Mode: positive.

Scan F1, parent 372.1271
strong (>30%): 163.039 [C9H7O3+ caffeoyl acylium]
medium (5-30%): 197.128 148.060 145.028 [C9H5O2+] 130.050 102.055 86.096 84.044
weak (<5%): 225.123 135.044 129.065
Result: Likely Chlorogenic Acid, O=C(C=Cc1ccc(O)c(O)c1)OC1CC(O)(C(=O)O)CC(O)C1O (C16H18O9, [M+NH4]+). Likely class: Organooxygen compounds. (p = 0.82). Retention 1.6 min.
Ranked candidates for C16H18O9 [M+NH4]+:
Chlorogenic Acid, O=C(C=Cc1ccc(O)c(O)c1)OC1CC(O)(C(=O)O)CC(O)C1O, p=0.82
1-Caffeoylquinic acid, O=C(C=Cc1ccc(O)c(O)c1)OC1(C(=O)O)CC(O)C(O)C(O)C1, p=0.06
Cryptochlorogenic acid, O=C(C=Cc1ccc(O)c(O)c1)OC1C(O)CC(O)(C(=O)O)CC1O, p=0.03
not listed, p=0.09

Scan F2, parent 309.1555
strong (>30%): 309.154 [precursor] 184.108 [C8H14N3O2+ (loss of C6H7NO2)]
medium (5-30%): 291.143 281.160 [C13H21N4O3+ (loss of CO)] 195.113 [C10H15N2O2+ (loss of C4H6N2O2)] 177.102 [C10H13N2O+ (loss of C4H8N2O3)]
weak (<5%): 273.122 263.141 263.109 177.054 167.118 166.097 [C8H12N3O+ (loss of C6H9NO3)] 164.070 149.071 [C8H9N2O+ (loss of C6H12N2O3)] 116.070 111.044 98.060 81.034
Result: Ion formula probably C14H21N4O4+. (p = 0.66). Retention 1.5 min.
Ranked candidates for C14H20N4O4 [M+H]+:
O=C1NCC(=O)N2CCCC2C(=O)NCC(=O)N2CCCC12, p=0.34
O=C1CNC(=O)C2CCCN2C(=O)C2CCCN2C(=O)CN1 (in silico), p=0.06
not listed, p=0.60

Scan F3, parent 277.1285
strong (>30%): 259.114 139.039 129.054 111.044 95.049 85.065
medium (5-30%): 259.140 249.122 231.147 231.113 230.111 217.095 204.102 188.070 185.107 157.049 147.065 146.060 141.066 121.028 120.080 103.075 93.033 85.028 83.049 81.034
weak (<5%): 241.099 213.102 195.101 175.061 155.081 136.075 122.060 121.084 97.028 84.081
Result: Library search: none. Ranked ion formulas (unconfirmed): C13H17N4O3+ 0.33. Small ions: 157.049 C7H9O4+, 147.065 C6H11O4+, 141.066 C6H9N2O2+, 129.054 C6H9O3+, 120.080 C8H10N+, 111.044 C6H7O2+, 103.075 C5H11O2+, 95.049 C6H7O+, 85.065 C5H9O+, 85.028 C4H5O2+, 83.049 C5H7O+, 81.034 C5H5O+. Retention 1.2 min.

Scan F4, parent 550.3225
strong (>30%): 239.102 [C11H15N2O4+] 199.144 [C10H19N2O2+] 182.081 [C9H12NO3+] 171.149 [C9H19N2O+] 136.076 [C8H10NO+] 110.071 [C5H8N3+] 96.044 [C5H6NO+] 86.096 [C5H12N+]
medium (5-30%): 369.250 362.180 [C17H24N5O4+ (loss of C10H20O3)] 358.127 352.186 [C17H26N3O5+ (loss of C10H18N2O2)] 312.227 [C16H30N3O3+] 263.070 [C17H11O3+] 211.144 [C11H19N2O2+] 193.097 [C10H13N2O2+] 185.165 [C10H21N2O+] 177.054 [C10H9O3+] 171.113 [C8H15N2O2+] 165.054 [C9H9O3+] 163.038 [C9H7O3+] 143.118 [C7H15N2O+] 137.023 [C7H5O3+] 120.081 [C8H10N+] 84.081 [C5H10N+] 84.044 [C4H6NO+] 81.034 [C5H5O+]
weak (<5%): 532.191 334.184 270.180 [C13H24N3O3+] 257.080 [C15H13O4+] 229.154 [C11H21N2O3+] 213.159 [C11H21N2O2+] 189.054 164.118 [C9H14N3+] 116.070
Result: Ion formula probably C27H44N5O7+. (p = 0.60). Retention 2.2 min.

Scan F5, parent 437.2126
strong (>30%): 437.214 [precursor] 156.076 [C6H10N3O2+] 110.071 [C5H8N3+]
medium (5-30%): 227.113 [C9H15N4O3+] 211.107 [C10H15N2O3+] 141.102 [C7H13N2O+]
weak (<5%): 419.203 391.208 209.103 181.108 169.097 95.060 93.045 83.060
Result: Ion C19H29N6O6+, likely [M+H]+ of C19H28N6O6; structure open. (p = 0.80). Retention 0.7 min.

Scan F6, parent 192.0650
strong (>30%): 192.065 [precursor] 146.096 105.070 [C8H9+ (loss of C2HNO3)]
medium (5-30%): 174.091 164.070 [C9H10NO2+ (loss of CO)] 150.091 146.060 [C9H8NO+ (loss of CH2O2)] 136.075 [C8H10NO+ (loss of C2O2)] 132.044 [C8H6NO+ (loss of C2H4O2)] 120.044 [C7H6NO+ (loss of C3H4O2)] 108.081 [C7H10N+ (loss of C3O3)]
weak (<5%): 174.054 [C10H8NO2+ (loss of H2O)] 164.107 150.055 [C8H8NO2+ (loss of C2H2O)] 149.047 147.043 [C9H7O2+ (loss of CH3NO)] 136.112 135.067 134.059 132.080 131.073 124.039 122.096 122.060 [C7H8NO+ (loss of C3H2O2)] 120.080 119.049 [C8H7O+ (loss of C2H3NO2)] 118.065 [C8H8N+ (loss of C2H2O3)] 110.060 [C6H8NO+ (loss of C4H2O2)] 108.044 104.049 [C7H6N+ (loss of C3H4O3)] 96.044 94.065 [C6H8N+ (loss of C4H2O3)] 92.049 [C6H6N+ (loss of C4H4O3)] 91.054 81.033 [C5H5O+ (loss of C5H5NO2)] 80.050 [C5H6N+ (loss of C5H4O3)]
Result: The ion is C10H10NO3+. May be an in-source fragment. (p = 0.95). Retention 2.6 min.

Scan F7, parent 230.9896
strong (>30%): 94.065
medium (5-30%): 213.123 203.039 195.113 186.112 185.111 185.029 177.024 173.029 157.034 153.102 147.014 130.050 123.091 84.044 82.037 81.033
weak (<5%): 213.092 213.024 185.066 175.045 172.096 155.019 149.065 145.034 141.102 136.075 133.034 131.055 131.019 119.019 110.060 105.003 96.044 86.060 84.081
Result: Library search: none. No confident formula. Retention 0.4 min.

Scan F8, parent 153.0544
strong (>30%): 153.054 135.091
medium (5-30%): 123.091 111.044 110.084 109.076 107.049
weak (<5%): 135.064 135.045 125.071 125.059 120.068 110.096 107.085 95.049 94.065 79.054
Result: The ion is C8H9O3+. A better scan would help confirm this. Retention 1.5 min.

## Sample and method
Mass spectrometer: Q Exactive
Run type: standard
Method: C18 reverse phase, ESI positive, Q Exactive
Material: coffee stain extract
Extract: methanol-water (1:1)
Dataset: phase2 1000 teeth
Keywords: Teeth, Stains
